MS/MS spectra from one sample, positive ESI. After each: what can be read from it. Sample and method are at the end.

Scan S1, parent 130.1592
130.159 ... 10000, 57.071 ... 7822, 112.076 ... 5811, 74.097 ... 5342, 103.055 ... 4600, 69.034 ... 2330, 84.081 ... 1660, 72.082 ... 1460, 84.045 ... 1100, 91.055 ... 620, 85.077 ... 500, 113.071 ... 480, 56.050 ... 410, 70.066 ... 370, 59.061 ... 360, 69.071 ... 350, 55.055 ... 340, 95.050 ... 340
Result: The ion is C8H20N+. Energy setting: 27.5.

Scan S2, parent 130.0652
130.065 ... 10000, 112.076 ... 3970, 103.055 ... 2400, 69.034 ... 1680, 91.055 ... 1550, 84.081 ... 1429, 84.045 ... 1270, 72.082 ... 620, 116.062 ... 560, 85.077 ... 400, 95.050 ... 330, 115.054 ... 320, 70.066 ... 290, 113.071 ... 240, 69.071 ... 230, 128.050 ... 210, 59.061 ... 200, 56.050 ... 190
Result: Tentative composition C9H8N+. The call may need more than this one scan. Energy setting: 27.5.

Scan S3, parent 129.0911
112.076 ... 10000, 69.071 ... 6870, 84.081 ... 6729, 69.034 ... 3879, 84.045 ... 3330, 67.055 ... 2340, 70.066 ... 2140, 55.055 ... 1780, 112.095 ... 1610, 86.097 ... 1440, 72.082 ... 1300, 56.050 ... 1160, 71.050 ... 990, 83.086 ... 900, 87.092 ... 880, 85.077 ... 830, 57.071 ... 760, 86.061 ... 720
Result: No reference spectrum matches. No confident formula. Losses from the precursor: C2H4O2 to 69.071. Small ions: 87.092 C4H11N2+, 85.077 C4H9N2+, 84.081 C5H10N+, 84.045 C4H6NO+, 83.086 C6H11+. Often a marker: 84.081 (lysine or pipecolate immonium), 84.045 (glutamate or glutamine fragment); isomers are possible. Energy setting: 27.5.

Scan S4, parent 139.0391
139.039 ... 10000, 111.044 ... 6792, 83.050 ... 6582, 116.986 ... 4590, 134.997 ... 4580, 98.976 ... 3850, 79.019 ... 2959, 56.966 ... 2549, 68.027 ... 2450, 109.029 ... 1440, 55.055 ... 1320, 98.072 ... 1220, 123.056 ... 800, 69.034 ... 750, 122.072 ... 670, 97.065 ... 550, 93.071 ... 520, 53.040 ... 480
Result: Tentative composition C7H7O3+. The call may need more than this one scan. (p = 0.81). Energy setting: 27.5.
Assigned peaks: 139.039: C7H7O3+ precursor; 111.044: C6H7O2+; 109.029: C6H5O2+; 83.050: C5H7O+; 79.019: C5H3O+; 69.034: C4H5O+; 55.055: C4H7+; 53.040: C4H5+

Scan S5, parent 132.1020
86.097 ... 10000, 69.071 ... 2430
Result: [M+H]+ of C6H13NO2; a weak lead is Isoleucine, CCC(C)C(N)C(=O)O or something close to it. (p = 0.53). Energy setting: 27.5.
Assigned peaks: 86.097: C5H12N+; 69.071: C5H9+
Structure candidates for C6H13NO2 [M+H]+, most likely first: Isoleucine, CCC(C)C(N)C(=O)O: 53%; Leucine, CC(C)CC(N)C(=O)O: 9%; Norleucine, CCCCC(N)C(=O)O: 3%; not listed: 35%

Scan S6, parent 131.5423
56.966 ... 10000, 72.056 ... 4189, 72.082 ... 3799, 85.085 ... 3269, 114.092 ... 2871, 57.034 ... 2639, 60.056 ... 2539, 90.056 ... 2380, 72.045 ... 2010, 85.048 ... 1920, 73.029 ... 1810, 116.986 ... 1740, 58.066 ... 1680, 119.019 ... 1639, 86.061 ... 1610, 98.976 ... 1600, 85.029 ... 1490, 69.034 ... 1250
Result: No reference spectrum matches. No confident formula. Energy setting: 27.5.

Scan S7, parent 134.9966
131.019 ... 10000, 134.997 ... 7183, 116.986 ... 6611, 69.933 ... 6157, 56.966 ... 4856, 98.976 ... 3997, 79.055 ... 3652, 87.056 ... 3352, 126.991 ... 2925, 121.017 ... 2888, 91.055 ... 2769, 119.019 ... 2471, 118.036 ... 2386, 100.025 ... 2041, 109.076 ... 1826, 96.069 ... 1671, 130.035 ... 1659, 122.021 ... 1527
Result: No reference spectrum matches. No confident formula. Losses from the precursor: H2O to 116.986, 2 H2O to 98.976. Energy setting: 27.5.

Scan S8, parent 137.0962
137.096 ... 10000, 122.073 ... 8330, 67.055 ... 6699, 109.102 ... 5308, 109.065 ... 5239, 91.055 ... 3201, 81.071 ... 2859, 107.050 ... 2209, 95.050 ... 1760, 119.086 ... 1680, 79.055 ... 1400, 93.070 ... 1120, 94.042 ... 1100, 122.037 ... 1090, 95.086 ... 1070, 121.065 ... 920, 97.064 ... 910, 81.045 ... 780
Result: C9H13O+; most likely C9H12O as [M+H]+. No structure assigned. (p = 0.86). Energy setting: 27.5.
Assigned peaks: 137.096: C9H13O+ precursor; 122.073: C8H10O+•; 121.065: C8H9O+; 119.086: C9H11+; 109.102: C8H13+; 109.065: C7H9O+; 107.050: C7H7O+; 97.064: C6H9O+; 95.086: C7H11+; 95.050: C6H7O+; 94.042: C6H6O+•; 93.070: C7H9+; 91.055: C7H7+; 81.071: C6H9+; 79.055: C6H7+; 67.055: C5H7+
Structure candidates for C9H12O [M+H]+, most likely first: 2,4,4-trimethylcyclohexa-2,5-dien-1-one, CC1=CC(C)(C)C=CC1=O: 22%; 2,3,6-Trimethylphenol, Cc1ccc(C)c(O)c1C: 15%; 2,3,5-trimethylphenol, Cc1cc(C)c(C)c(O)c1: 9%; 2,3,4-trimethylcyclohexa-2,5-dien-1-one, CC1=C(C)C(C)C=CC1=O: 6%; 3,4,5-trimethylphenol, Cc1cc(O)cc(C)c1C: 6%; not listed: 42%

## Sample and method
Study organism: Hydrangea macrophylla
Mass spectrometer: Q Exactive
Study: Reference metabolome of Hydrangea macrophylla, several tissues, redundant spectra removed
